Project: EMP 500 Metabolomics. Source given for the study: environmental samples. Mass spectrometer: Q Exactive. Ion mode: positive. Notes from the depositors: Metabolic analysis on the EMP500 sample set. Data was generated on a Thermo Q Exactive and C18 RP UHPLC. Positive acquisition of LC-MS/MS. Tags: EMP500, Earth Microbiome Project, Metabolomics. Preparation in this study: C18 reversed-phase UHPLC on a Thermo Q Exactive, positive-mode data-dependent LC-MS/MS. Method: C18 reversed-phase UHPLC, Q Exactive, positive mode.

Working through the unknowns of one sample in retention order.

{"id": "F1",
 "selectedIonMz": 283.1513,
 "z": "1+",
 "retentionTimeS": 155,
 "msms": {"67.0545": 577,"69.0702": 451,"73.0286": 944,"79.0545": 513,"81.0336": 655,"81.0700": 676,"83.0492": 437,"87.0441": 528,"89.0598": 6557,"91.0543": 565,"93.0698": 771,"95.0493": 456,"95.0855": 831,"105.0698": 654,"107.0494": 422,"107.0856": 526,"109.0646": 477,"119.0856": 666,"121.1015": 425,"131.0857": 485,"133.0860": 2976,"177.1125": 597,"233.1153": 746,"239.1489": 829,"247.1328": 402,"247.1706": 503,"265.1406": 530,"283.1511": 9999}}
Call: Low-mass fragments fit 131.0857 C10H11+, 119.0856 C9H11+, 107.0856 C8H11+, 105.0698 C8H9+, 95.0855 C7H11+, 93.0698 C7H9+, 91.0543 C7H7+, 89.0598 C4H9O2+, 87.0441 C4H7O2+, 81.0700 C6H9+, 79.0545 C6H7+, 73.0286 C3H5O2+, 69.0702 C5H9+, 67.0545 C5H7+. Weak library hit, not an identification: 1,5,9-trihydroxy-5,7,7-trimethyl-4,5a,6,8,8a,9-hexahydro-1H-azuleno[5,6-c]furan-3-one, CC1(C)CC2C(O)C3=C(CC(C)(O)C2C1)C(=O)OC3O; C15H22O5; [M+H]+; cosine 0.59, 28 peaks.

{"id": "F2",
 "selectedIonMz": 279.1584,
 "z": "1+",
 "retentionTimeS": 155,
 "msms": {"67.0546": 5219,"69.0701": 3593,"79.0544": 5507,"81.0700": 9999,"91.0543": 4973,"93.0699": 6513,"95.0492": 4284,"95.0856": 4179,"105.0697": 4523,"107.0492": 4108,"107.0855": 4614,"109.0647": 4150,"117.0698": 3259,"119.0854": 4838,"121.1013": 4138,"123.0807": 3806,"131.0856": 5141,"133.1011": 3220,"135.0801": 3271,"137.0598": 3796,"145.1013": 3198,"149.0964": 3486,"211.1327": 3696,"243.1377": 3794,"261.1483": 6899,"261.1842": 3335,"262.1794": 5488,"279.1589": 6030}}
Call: Neutral losses: H2O to 261.1483, 2 H2O to 243.1377, C6H10O4 to 133.1011. Low-mass fragments fit 149.0964 C10H13O+, 145.1013 C11H13+, 133.1011 C10H13+, 131.0856 C10H11+, 123.0807 C8H11O+, 119.0854 C9H11+, 117.0698 C9H9+, 107.0855 C8H11+, 105.0697 C8H9+, 95.0856 C7H11+, 93.0699 C7H9+, 91.0543 C7H7+, 81.0700 C6H9+, 79.0544 C6H7+, 69.0701 C5H9+, 67.0546 C5H7+.

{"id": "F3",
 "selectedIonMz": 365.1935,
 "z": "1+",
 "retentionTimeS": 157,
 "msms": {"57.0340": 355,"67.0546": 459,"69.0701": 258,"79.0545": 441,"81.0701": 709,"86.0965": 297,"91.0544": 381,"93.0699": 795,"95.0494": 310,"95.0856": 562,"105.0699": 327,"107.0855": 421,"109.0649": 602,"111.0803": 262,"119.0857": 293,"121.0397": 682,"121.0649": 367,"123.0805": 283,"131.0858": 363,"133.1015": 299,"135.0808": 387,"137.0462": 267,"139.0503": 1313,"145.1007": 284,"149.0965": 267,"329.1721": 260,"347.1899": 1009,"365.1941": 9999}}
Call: Neutral losses: 2 H2O to 329.1721. Low-mass fragments fit 149.0965 C10H13O+, 145.1007 C11H13+, 135.0808 C9H11O+, 133.1015 C10H13+, 131.0858 C10H11+, 119.0857 C9H11+, 107.0855 C8H11+, 105.0699 C8H9+, 95.0856 C7H11+, 95.0494 C6H7O+, 93.0699 C7H9+, 91.0544 C7H7+, 86.0965 C5H12N+, 81.0701 C6H9+, 79.0545 C6H7+, 69.0701 C5H9+, 67.0546 C5H7+, 57.0340 C3H5O+.

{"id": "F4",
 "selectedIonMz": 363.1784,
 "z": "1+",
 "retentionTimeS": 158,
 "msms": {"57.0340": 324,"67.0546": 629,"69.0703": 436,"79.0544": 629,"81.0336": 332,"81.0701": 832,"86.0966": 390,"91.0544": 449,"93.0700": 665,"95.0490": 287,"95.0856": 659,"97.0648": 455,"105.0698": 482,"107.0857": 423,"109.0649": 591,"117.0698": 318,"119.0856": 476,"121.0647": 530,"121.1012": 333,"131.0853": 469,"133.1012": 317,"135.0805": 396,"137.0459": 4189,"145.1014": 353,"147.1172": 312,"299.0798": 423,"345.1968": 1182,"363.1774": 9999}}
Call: C20H27O6+; most likely C20H26O6 as [M+H]+. No structure assigned. A better scan would help confirm this.
Annotated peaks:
57.0340 C3H5O+
67.0546 C5H7+
69.0703 C5H9+
79.0544 C6H7+
81.0336 C5H5O+
81.0701 C6H9+
91.0544 C7H7+
93.0700 C7H9+
95.0490 C6H7O+
95.0856 C7H11+
97.0648 C6H9O+
105.0698 C8H9+
107.0857 C8H11+
109.0649 C7H9O+
117.0698 C9H9+
119.0856 C9H11+
121.0647 C8H9O+
131.0853 C10H11+
133.1012 C10H13+
135.0805 C9H11O+
145.1014 C11H13+
147.1172 C11H15+
363.1774 C20H27O6+ (precursor)
Chance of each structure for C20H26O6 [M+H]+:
Secoisolariciresinol, COc1cc(CC(CO)C(CO)Cc2ccc(O)c(OC)c2)ccc1O: 25%
something else: 75%

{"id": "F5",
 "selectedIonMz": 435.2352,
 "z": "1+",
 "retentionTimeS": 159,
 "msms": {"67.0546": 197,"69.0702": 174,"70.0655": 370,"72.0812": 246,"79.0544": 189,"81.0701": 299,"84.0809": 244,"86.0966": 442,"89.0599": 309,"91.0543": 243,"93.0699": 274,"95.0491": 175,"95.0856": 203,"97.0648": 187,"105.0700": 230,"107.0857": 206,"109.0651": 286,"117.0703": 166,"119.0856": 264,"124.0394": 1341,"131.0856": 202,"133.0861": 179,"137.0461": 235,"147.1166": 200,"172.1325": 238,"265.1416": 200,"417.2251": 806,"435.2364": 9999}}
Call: Neutral losses: H2O to 417.2251. Low-mass fragments fit 147.1166 C11H15+, 133.0861 C6H13O3+, 131.0856 C10H11+, 119.0856 C9H11+, 117.0703 C9H9+, 109.0651 C7H9O+, 107.0857 C8H11+, 105.0700 C8H9+, 95.0856 C7H11+, 93.0699 C7H9+, 91.0543 C7H7+, 89.0599 C4H9O2+, 86.0966 C5H12N+, 84.0809 C5H10N+, 81.0701 C6H9+, 79.0544 C6H7+, 72.0812 C4H10N+, 70.0655 C4H8N+, 69.0702 C5H9+, 67.0546 C5H7+.

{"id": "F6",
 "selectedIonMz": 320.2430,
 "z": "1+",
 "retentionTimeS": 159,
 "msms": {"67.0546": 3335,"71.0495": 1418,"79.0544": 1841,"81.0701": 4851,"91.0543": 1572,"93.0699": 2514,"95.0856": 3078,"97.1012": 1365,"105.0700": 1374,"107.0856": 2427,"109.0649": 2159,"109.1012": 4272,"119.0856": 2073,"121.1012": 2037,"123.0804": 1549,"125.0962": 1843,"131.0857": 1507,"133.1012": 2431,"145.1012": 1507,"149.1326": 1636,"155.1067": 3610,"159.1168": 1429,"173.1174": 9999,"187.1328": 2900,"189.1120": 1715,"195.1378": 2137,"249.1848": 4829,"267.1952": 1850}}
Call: A weak lead: FA 16:1;O3, C16H30O5, [M+NH4]+.
Annotated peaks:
67.0546 C5H7+
71.0495 C4H7O+
79.0544 C6H7+
81.0701 C6H9+
91.0543 C7H7+
93.0699 C7H9+
95.0856 C7H11+
97.1012 C7H13+
105.0700 C8H9+
107.0856 C8H11+
109.0649 C7H9O+
109.1012 C8H13+
119.0856 C9H11+
123.0804 C8H11O+
125.0962 C8H13O+
131.0857 C10H11+
133.1012 C10H13+
145.1012 C11H13+
149.1326 C11H17+
155.1067 C9H15O2+
159.1168 C12H15+
173.1174 C9H17O3+
187.1328 C10H19O3+
189.1120 C9H17O4+
249.1848 C16H25O2+ loss of H9NO3
267.1952 C16H27O3+ loss of 2 H2O + NH3

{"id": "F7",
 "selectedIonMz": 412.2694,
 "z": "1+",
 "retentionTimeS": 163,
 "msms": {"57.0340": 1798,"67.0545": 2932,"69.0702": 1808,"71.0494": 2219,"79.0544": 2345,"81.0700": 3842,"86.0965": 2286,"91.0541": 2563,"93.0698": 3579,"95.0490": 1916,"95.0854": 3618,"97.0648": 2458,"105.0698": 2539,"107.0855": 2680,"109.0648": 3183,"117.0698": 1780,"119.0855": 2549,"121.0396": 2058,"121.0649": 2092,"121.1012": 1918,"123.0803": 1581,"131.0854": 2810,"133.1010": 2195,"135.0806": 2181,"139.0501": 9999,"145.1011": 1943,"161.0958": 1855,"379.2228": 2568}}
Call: The ion is C22H38NO6+.
Annotated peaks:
57.0340 C3H5O+
67.0545 C5H7+
69.0702 C5H9+
71.0494 C4H7O+
79.0544 C6H7+
81.0700 C6H9+
91.0541 C7H7+
93.0698 C7H9+
95.0490 C6H7O+
95.0854 C7H11+
97.0648 C6H9O+
105.0698 C8H9+
107.0855 C8H11+
109.0648 C7H9O+
117.0698 C9H9+
119.0855 C9H11+
121.0649 C8H9O+
123.0803 C8H11O+
131.0854 C10H11+
133.1010 C10H13+
135.0806 C9H11O+
145.1011 C11H13+
161.0958 C11H13O+

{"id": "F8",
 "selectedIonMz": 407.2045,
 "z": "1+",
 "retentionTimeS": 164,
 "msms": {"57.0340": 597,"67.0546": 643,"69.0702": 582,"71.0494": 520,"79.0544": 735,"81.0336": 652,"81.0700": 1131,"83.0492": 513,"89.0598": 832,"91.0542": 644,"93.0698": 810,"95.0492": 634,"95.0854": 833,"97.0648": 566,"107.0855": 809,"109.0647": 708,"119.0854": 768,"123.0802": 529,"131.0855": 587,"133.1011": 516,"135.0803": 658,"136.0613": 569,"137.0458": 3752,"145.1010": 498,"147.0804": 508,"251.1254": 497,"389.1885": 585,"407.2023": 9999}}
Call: Low-mass fragments fit 145.1010 C11H13+, 133.1011 C10H13+, 131.0855 C10H11+, 119.0854 C9H11+, 107.0855 C8H11+, 95.0854 C7H11+, 93.0698 C7H9+, 91.0542 C7H7+, 89.0598 C4H9O2+, 81.0700 C6H9+, 79.0544 C6H7+, 71.0494 C4H7O+, 69.0702 C5H9+, 67.0546 C5H7+, 57.0340 C3H5O+.

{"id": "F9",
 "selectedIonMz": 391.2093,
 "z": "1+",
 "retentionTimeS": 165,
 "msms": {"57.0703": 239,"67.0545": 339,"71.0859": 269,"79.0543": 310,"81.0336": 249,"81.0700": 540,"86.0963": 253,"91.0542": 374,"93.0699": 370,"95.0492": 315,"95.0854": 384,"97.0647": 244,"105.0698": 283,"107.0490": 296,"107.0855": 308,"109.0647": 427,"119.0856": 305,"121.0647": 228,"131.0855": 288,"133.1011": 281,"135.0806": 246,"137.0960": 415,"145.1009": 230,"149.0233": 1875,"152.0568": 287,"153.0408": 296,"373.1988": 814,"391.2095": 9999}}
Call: Neutral losses: H2O to 373.1988. Low-mass fragments fit 145.1009 C11H13+, 135.0806 C9H11O+, 133.1011 C10H13+, 131.0855 C10H11+, 119.0856 C9H11+, 107.0855 C8H11+, 105.0698 C8H9+, 95.0854 C7H11+, 93.0699 C7H9+, 91.0542 C7H7+, 86.0963 C5H12N+, 81.0700 C6H9+, 79.0543 C6H7+, 71.0859 C5H11+, 67.0545 C5H7+, 57.0703 C4H9+.

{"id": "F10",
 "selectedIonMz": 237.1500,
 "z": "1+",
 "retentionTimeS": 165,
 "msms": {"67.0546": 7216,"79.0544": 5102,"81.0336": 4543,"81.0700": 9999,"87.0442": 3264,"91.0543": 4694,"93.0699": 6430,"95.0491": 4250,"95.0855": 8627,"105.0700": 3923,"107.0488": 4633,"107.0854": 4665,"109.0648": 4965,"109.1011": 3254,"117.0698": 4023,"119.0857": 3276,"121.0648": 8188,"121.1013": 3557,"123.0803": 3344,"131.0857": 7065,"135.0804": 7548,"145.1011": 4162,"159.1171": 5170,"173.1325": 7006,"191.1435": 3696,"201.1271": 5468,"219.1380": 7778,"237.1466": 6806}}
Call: Low-mass fragments fit 173.1325 C13H17+, 159.1171 C12H15+, 145.1011 C11H13+, 131.0857 C10H11+, 119.0857 C9H11+, 117.0698 C9H9+, 109.1011 C8H13+, 107.0854 C8H11+, 105.0700 C8H9+, 95.0855 C7H11+, 93.0699 C7H9+, 91.0543 C7H7+, 87.0442 C4H7O2+, 81.0700 C6H9+, 81.0336 C5H5O+, 79.0544 C6H7+, 67.0546 C5H7+.

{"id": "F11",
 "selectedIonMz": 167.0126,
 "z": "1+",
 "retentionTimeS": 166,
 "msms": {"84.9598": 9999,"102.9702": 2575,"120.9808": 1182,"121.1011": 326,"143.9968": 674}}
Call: Reads as inorganic or metal-containing ion.

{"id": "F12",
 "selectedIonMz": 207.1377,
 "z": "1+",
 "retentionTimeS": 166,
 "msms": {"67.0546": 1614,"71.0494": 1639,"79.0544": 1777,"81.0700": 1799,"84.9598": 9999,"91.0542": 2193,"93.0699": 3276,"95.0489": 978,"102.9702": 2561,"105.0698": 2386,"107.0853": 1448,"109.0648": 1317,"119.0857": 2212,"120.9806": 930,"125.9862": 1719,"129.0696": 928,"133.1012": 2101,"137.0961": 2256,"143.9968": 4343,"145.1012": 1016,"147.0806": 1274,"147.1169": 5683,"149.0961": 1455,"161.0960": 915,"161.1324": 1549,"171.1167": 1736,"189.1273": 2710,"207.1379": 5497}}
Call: The ion is C13H19O2+.
Annotated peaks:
67.0546 C5H7+
71.0494 C4H7O+
79.0544 C6H7+
81.0700 C6H9+
91.0542 C7H7+
93.0699 C7H9+
95.0489 C6H7O+
105.0698 C8H9+
107.0853 C8H11+
109.0648 C7H9O+ loss of C6H10O
119.0857 C9H11+ loss of C4H8O2
129.0696 C10H9+ loss of C3H10O2
133.1012 C10H13+ loss of C3H6O2
137.0961 C9H13O+ loss of C4H6O
145.1012 C11H13+ loss of C2H6O2
147.0806 C10H11O+ loss of C3H8O
147.1169 C11H15+ loss of C2H4O2
149.0961 C10H13O+ loss of C3H6O
161.0960 C11H13O+ loss of C2H6O
161.1324 C12H17+ loss of CH2O2
171.1167 C13H15+ loss of 2 H2O
189.1273 C13H17O+ loss of H2O
207.1379 C13H19O2+ (precursor)

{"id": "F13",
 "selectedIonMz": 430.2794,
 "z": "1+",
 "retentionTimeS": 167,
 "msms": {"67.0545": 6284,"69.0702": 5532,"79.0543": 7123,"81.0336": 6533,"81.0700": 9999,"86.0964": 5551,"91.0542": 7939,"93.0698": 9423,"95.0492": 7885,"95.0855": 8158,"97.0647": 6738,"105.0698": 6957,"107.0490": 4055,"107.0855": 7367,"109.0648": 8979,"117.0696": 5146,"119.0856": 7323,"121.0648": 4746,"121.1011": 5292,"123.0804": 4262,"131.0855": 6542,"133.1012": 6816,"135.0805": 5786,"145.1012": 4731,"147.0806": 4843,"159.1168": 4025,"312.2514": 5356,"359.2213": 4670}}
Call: Tentative composition C22H40NO7+.
Annotated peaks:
67.0545 C5H7+
69.0702 C5H9+
79.0543 C6H7+
81.0336 C5H5O+
81.0700 C6H9+
91.0542 C7H7+
93.0698 C7H9+
95.0492 C6H7O+
95.0855 C7H11+
97.0647 C6H9O+
105.0698 C8H9+
107.0490 C7H7O+
107.0855 C8H11+
109.0648 C7H9O+
117.0696 C9H9+
119.0856 C9H11+
121.0648 C8H9O+
123.0804 C8H11O+
131.0855 C10H11+
133.1012 C10H13+
135.0805 C9H11O+
145.1012 C11H13+
147.0806 C10H11O+
159.1168 C12H15+
312.2514 C18H34NO3+
359.2213 C22H31O4+ loss of H9NO3

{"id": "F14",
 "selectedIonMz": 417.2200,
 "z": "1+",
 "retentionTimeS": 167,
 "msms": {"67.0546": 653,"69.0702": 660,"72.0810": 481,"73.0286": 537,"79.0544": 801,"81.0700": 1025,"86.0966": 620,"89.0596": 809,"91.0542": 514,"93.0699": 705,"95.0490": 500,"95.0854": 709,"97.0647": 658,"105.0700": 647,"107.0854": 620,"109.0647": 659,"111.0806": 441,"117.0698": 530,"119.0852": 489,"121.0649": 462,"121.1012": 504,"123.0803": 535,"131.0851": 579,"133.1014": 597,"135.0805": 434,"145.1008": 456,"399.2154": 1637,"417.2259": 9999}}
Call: Low-mass fragments fit 145.1008 C11H13+, 133.1014 C10H13+, 131.0851 C10H11+, 119.0852 C9H11+, 117.0698 C9H9+, 107.0854 C8H11+, 105.0700 C8H9+, 95.0854 C7H11+, 93.0699 C7H9+, 91.0542 C7H7+, 89.0596 C4H9O2+, 86.0966 C5H12N+, 81.0700 C6H9+, 79.0544 C6H7+, 73.0286 C3H5O2+, 72.0810 C4H10N+, 69.0702 C5H9+, 67.0546 C5H7+.

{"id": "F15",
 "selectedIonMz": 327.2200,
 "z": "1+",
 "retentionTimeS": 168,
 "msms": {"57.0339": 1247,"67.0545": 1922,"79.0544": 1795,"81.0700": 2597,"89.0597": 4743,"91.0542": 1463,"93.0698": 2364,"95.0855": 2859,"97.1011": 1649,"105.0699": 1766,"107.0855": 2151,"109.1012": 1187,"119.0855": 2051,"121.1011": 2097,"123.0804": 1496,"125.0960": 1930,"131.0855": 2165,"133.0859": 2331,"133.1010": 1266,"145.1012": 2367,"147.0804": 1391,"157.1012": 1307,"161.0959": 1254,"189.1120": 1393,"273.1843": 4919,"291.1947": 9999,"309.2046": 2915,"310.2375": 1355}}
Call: Low-mass fragments fit 133.1010 C10H13+, 119.0855 C9H11+, 109.1012 C8H13+, 107.0855 C8H11+, 105.0699 C8H9+, 97.1011 C7H13+, 95.0855 C7H11+, 93.0698 C7H9+, 91.0542 C7H7+, 89.0597 C4H9O2+, 81.0700 C6H9+, 79.0544 C6H7+, 67.0545 C5H7+, 57.0339 C3H5O+.

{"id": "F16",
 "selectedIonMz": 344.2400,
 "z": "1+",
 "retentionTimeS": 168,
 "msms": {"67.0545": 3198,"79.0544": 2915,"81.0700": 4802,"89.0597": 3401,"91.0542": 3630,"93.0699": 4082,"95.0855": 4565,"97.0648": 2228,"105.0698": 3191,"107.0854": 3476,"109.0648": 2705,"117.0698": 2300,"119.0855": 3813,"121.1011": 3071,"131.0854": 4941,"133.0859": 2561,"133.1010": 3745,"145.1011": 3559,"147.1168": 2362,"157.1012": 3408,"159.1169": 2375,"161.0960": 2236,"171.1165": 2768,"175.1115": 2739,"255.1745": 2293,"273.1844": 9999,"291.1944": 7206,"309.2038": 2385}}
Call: A weak lead: FA 18:3;O3, C18H30O5, [M+NH4]+.
Annotated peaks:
67.0545 C5H7+
79.0544 C6H7+
81.0700 C6H9+
91.0542 C7H7+
93.0699 C7H9+
95.0855 C7H11+
97.0648 C6H9O+
105.0698 C8H9+
107.0854 C8H11+
109.0648 C7H9O+
117.0698 C9H9+
119.0855 C9H11+
131.0854 C10H11+
133.1010 C10H13+
145.1011 C11H13+
147.1168 C11H15+
157.1012 C12H13+
159.1169 C12H15+
161.0960 C11H13O+
171.1165 C13H15+
175.1115 C12H15O+
255.1745 C18H23O+ loss of H11NO4
273.1844 C18H25O2+ loss of H9NO3
291.1944 C18H27O3+ loss of 2 H2O + NH3

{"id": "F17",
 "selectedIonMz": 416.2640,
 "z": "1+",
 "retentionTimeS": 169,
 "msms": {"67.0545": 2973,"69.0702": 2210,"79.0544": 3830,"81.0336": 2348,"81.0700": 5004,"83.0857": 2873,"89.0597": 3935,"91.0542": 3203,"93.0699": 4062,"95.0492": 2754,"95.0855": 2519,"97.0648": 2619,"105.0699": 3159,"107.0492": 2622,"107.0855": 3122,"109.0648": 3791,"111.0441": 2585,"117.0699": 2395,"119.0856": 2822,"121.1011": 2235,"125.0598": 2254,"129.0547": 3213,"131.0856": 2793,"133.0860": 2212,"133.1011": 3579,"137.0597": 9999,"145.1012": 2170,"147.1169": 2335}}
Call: C21H38NO7+; most likely C21H34O7 as [M+NH4]+. No structure assigned.
Annotated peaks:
67.0545 C5H7+
69.0702 C5H9+
79.0544 C6H7+
81.0336 C5H5O+
81.0700 C6H9+
83.0857 C6H11+
89.0597 C4H9O2+
91.0542 C7H7+
93.0699 C7H9+
95.0492 C6H7O+
95.0855 C7H11+
97.0648 C6H9O+
105.0699 C8H9+
107.0492 C7H7O+
107.0855 C8H11+
109.0648 C7H9O+
111.0441 C6H7O2+
117.0699 C9H9+
119.0856 C9H11+
125.0598 C7H9O2+
129.0547 C6H9O3+
131.0856 C10H11+
133.0860 C6H13O3+
133.1011 C10H13+
137.0597 C8H9O2+
145.1012 C11H13+
147.1169 C11H15+

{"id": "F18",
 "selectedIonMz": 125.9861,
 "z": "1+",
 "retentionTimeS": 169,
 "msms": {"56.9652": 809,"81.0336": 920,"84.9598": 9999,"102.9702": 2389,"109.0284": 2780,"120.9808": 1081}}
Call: Probably not a sample metabolite as such: calcium adduct ion, CaC3H4NO2+.

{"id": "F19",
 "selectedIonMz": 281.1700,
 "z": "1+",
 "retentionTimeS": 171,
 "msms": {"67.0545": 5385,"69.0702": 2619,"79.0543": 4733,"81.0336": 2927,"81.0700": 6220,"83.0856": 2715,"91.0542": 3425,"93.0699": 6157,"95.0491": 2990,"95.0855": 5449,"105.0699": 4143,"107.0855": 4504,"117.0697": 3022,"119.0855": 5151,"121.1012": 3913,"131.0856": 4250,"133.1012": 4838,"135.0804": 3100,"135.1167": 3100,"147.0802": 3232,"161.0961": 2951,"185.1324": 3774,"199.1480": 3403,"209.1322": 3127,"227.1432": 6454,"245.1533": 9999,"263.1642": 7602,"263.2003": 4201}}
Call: Low-mass fragments fit 135.1167 C10H15+, 133.1012 C10H13+, 131.0856 C10H11+, 119.0855 C9H11+, 107.0855 C8H11+, 105.0699 C8H9+, 95.0855 C7H11+, 93.0699 C7H9+, 91.0542 C7H7+, 83.0856 C6H11+, 81.0700 C6H9+, 79.0543 C6H7+, 69.0702 C5H9+, 67.0545 C5H7+.
